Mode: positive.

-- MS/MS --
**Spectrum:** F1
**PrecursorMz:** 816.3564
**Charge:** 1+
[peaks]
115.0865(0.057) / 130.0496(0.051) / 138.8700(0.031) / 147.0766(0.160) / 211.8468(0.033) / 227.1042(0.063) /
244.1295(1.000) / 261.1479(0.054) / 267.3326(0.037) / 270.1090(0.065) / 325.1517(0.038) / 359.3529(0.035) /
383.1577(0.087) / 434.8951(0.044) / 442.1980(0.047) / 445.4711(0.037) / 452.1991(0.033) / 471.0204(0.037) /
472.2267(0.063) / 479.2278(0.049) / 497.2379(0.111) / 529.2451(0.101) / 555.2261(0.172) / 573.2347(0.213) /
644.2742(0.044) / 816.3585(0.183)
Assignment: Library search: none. No formula scored well. By mass alone: 147.0766 C5H11N2O3+, 130.0496 C5H8NO3+, 115.0865 C5H11N2O+. RT 2.6 min.

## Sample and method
Source: Amycolatopsis japonicum
MS platform: Orbitrap ID-X
Preparation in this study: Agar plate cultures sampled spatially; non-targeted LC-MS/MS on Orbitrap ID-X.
Setting: agar plate
Genotype: EDDS gene deletion mutant
Dataset: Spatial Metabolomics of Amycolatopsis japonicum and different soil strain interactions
